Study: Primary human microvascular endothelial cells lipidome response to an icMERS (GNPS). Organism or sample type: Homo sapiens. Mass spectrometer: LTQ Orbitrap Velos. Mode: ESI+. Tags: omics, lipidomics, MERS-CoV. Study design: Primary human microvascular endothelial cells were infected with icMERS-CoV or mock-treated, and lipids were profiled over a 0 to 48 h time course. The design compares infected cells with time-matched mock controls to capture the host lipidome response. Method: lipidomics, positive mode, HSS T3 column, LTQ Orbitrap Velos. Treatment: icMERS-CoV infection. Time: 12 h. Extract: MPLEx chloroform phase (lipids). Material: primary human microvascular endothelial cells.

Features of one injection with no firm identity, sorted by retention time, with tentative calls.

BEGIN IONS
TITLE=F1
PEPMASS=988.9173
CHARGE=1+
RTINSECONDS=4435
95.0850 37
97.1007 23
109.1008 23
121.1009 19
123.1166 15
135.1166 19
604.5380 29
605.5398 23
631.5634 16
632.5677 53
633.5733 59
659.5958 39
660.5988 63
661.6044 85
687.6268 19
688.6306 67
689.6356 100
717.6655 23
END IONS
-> Ion formula probably C63H120NO6+. The selected precursor is its M+2 isotope peak.

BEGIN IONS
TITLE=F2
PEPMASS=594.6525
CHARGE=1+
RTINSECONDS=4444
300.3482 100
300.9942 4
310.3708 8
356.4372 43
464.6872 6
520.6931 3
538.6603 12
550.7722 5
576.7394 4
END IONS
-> Ion formula C40H84NO+; adduct and structure open. This scan alone may not settle the call.

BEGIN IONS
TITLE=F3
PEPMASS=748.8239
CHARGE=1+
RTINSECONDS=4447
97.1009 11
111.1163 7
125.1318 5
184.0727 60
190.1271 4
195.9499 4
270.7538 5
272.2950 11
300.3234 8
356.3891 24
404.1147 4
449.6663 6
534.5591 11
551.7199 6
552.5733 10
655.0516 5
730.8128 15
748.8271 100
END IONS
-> Losses from the precursor: H2O to 730.8128. Low-mass fragments fit 125.1318 C9H17+, 111.1163 C8H15+, 97.1009 C7H13+. No confident formula. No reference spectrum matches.

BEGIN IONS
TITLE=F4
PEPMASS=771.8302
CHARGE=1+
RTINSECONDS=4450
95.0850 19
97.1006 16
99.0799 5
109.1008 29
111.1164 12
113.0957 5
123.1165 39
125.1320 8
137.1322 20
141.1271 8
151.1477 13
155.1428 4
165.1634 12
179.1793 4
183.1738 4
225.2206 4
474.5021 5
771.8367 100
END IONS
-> Low-mass fragments fit 165.1634 C12H21+, 155.1428 C10H19O+, 151.1477 C11H19+, 141.1271 C9H17O+, 137.1322 C10H17+, 125.1320 C9H17+, 123.1165 C9H15+, 113.0957 C7H13O+, 111.1164 C8H15+, 109.1008 C8H13+, 97.1006 C7H13+, 95.0850 C7H11+. No confident formula. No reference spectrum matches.

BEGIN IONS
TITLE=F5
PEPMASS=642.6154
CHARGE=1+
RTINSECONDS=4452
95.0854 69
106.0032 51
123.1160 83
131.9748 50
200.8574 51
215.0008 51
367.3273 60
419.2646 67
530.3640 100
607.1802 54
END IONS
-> Ion formula probably C43H80NO2+.

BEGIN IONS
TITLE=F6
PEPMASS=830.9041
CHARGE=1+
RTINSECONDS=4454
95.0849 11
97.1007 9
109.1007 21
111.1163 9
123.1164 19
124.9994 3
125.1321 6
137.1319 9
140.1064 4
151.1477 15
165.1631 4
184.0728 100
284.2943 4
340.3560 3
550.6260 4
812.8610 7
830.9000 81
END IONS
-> Low-mass fragments fit 151.1477 C11H19+, 137.1319 C10H17+, 125.1321 C9H17+, 123.1164 C9H15+, 111.1163 C8H15+, 109.1007 C8H13+, 97.1007 C7H13+, 95.0849 C7H11+. No confident formula. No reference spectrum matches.

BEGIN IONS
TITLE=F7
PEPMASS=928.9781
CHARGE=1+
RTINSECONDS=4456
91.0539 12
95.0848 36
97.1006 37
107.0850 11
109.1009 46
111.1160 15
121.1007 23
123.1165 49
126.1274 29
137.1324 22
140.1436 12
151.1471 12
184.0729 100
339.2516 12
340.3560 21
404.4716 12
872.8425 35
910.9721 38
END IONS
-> Losses from the precursor: H2O to 910.9721. Low-mass fragments fit 151.1471 C11H19+, 140.1436 C9H18N+, 137.1324 C10H17+, 126.1274 C8H16N+, 123.1165 C9H15+, 121.1007 C9H13+, 111.1160 C8H15+, 109.1009 C8H13+, 107.0850 C8H11+, 97.1006 C7H13+, 95.0848 C7H11+, 91.0539 C7H7+. No confident formula. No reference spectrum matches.

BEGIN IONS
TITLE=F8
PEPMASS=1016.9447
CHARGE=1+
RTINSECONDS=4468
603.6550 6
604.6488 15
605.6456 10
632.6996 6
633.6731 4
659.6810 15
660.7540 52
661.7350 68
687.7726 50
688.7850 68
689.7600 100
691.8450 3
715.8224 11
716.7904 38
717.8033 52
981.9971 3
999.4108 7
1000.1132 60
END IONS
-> Ion formula probably C65H124NO6+. The selected precursor is its M+2 isotope peak.

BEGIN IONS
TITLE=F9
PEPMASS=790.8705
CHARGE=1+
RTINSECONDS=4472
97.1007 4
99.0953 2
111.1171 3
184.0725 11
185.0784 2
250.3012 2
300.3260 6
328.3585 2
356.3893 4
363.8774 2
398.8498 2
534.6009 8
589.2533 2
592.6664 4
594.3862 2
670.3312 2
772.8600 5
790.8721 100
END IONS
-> Losses from the precursor: H2O to 772.8600. Low-mass fragments fit 111.1171 C8H15+, 97.1007 C7H13+. No confident formula. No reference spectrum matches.

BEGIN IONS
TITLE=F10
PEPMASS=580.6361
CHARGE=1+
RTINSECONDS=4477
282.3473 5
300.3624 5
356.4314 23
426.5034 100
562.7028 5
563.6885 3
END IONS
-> Ion formula C39H82NO+; adduct and structure open. This scan alone may not settle the call.

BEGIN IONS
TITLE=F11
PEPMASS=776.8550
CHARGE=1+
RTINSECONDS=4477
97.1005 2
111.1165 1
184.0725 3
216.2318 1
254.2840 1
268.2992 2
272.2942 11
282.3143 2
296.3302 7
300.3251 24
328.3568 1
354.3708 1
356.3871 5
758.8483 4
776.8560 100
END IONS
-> Losses from the precursor: H2O to 758.8483. Low-mass fragments fit 111.1165 C8H15+, 97.1005 C7H13+. No confident formula. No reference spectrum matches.

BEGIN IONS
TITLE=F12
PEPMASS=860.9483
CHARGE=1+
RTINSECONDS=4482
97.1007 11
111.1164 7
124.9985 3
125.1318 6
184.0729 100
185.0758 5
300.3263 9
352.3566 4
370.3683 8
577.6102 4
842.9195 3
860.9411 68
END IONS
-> Low-mass fragments fit 125.1318 C9H17+, 111.1164 C8H15+, 97.1007 C7H13+. No confident formula. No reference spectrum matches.

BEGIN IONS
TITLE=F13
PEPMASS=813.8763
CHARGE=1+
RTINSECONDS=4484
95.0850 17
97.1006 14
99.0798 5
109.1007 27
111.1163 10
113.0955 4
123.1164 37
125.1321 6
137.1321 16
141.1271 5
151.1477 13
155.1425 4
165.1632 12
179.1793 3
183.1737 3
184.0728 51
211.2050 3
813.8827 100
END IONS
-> Low-mass fragments fit 165.1632 C12H21+, 151.1477 C11H19+, 141.1271 C9H17O+, 137.1321 C10H17+, 125.1321 C9H17+, 123.1164 C9H15+, 111.1163 C8H15+, 109.1007 C8H13+, 97.1006 C7H13+, 95.0850 C7H11+. No confident formula. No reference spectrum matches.

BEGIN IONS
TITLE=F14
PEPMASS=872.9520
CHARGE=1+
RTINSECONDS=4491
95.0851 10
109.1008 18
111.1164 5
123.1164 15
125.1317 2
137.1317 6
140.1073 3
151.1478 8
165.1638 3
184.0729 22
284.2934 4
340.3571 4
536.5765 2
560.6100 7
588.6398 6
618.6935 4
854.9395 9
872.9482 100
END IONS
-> Losses from the precursor: H2O to 854.9395. Low-mass fragments fit 165.1638 C12H21+, 151.1478 C11H19+, 140.1073 C8H14NO+, 137.1317 C10H17+, 125.1317 C9H17+, 123.1164 C9H15+, 111.1164 C8H15+, 109.1008 C8H13+, 95.0851 C7H11+. No confident formula. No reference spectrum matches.

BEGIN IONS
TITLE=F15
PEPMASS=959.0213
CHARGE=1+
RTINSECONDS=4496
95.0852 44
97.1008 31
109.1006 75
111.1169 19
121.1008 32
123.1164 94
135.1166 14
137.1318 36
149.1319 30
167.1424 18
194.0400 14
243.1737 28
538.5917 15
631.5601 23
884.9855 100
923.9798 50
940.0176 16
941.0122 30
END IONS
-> Losses from the precursor: H2O to 941.0122. Low-mass fragments fit 149.1319 C11H17+, 137.1318 C10H17+, 135.1166 C10H15+, 123.1164 C9H15+, 121.1008 C9H13+, 111.1169 C8H15+, 109.1006 C8H13+, 97.1008 C7H13+, 95.0852 C7H11+. No confident formula. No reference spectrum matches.

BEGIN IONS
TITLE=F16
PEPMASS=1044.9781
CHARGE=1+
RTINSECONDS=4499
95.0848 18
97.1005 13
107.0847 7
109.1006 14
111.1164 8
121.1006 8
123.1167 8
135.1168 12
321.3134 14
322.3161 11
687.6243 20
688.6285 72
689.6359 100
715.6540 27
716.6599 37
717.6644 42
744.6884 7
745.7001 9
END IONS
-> Ion formula C67H128NO6+; adduct and structure open. The selected precursor is its M+2 isotope peak.

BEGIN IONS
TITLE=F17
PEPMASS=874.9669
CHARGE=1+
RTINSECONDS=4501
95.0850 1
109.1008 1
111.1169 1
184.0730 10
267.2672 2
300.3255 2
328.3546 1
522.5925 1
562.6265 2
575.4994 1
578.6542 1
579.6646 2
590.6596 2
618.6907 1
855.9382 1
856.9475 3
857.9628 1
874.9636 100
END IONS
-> Low-mass fragments fit 111.1169 C8H15+, 109.1008 C8H13+, 95.0850 C7H11+. No confident formula. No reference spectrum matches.

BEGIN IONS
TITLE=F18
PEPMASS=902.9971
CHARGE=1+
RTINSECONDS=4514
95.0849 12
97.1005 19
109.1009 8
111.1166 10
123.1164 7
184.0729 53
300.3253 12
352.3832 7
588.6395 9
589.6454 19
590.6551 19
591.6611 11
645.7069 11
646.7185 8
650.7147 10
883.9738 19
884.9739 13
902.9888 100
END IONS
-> Low-mass fragments fit 123.1164 C9H15+, 111.1166 C8H15+, 109.1009 C8H13+, 97.1005 C7H13+, 95.0849 C7H11+. No confident formula. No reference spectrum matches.

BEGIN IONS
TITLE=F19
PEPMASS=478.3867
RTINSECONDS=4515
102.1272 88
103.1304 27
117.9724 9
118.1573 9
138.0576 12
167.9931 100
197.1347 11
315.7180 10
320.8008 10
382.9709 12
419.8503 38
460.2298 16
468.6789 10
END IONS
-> Ion formula probably C29H52NO4+. This scan alone may not settle the call.

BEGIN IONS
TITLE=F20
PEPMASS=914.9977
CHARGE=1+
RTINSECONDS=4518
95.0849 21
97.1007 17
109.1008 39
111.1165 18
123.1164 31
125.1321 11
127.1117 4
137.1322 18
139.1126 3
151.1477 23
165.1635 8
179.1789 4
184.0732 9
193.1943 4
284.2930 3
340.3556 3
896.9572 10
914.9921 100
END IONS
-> Low-mass fragments fit 165.1635 C12H21+, 151.1477 C11H19+, 137.1322 C10H17+, 127.1117 C8H15O+, 125.1321 C9H17+, 123.1164 C9H15+, 111.1165 C8H15+, 109.1008 C8H13+, 97.1007 C7H13+, 95.0849 C7H11+. No confident formula. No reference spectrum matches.

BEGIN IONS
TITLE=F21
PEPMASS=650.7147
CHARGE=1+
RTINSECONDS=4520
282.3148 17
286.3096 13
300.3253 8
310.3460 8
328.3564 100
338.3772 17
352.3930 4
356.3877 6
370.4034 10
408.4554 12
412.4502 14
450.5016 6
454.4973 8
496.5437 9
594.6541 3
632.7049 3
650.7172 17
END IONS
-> Ion formula probably C44H92NO+.
Peak assignments: 282.3148 C19H40N+ | 286.3096 C18H40NO+ | 300.3253 C19H42NO+ | 310.3460 C21H44N+ | 328.3564 C21H46NO+ | 338.3772 C23H48N+ | 352.3930 C24H50N+ | 356.3877 C23H50NO+ | 370.4034 C24H52NO+ | 408.4554 C28H58N+ | 412.4502 C27H58NO+ | 450.5016 C31H64N+ | 454.4973 C30H64NO+ (C14H28 lost) | 496.5437 C33H70NO+ (C11H22 lost) | 650.7172 precursor

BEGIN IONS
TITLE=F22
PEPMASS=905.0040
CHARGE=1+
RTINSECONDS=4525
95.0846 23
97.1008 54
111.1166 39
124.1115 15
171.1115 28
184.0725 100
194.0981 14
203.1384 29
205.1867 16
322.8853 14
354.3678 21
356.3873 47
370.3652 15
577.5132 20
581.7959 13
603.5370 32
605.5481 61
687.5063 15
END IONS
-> Low-mass fragments fit 124.1115 C8H14N+, 111.1166 C8H15+, 97.1008 C7H13+, 95.0846 C7H11+. No confident formula. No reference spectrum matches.

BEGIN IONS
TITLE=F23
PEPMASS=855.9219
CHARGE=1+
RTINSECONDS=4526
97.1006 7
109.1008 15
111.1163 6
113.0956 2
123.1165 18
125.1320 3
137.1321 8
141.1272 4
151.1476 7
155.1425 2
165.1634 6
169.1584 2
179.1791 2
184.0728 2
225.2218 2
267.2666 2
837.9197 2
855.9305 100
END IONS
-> Low-mass fragments fit 169.1584 C11H21O+, 165.1634 C12H21+, 155.1425 C10H19O+, 151.1476 C11H19+, 141.1272 C9H17O+, 137.1321 C10H17+, 125.1320 C9H17+, 123.1165 C9H15+, 111.1163 C8H15+, 109.1008 C8H13+, 97.1006 C7H13+. No confident formula. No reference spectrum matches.

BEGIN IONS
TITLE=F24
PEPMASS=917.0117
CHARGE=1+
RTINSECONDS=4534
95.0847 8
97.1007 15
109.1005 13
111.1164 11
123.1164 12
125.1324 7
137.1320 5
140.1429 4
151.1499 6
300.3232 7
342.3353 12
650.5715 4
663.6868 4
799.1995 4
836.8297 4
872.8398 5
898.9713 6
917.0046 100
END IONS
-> Low-mass fragments fit 140.1429 C9H18N+, 137.1320 C10H17+, 125.1324 C9H17+, 123.1164 C9H15+, 111.1164 C8H15+, 109.1005 C8H13+, 97.1007 C7H13+, 95.0847 C7H11+. No confident formula. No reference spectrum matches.

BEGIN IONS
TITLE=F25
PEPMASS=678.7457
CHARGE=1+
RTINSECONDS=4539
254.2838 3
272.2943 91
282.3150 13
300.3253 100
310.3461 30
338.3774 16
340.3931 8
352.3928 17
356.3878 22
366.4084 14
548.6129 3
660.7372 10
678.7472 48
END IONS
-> Ranked ion formulas (unconfirmed): C46H96NO+, score 0.62. Under C46H96NO+: peaks explained: 660.7372 C46H94N+, 366.4084 C25H52N+, 356.3878 C23H50NO+, 352.3928 C24H50N+, 340.3931 C23H50N+, 338.3774 C23H48N+, 310.3461 C21H44N+, 300.3253 C19H42NO+, 282.3150 C19H40N+, 272.2943 C17H38NO+. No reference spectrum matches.
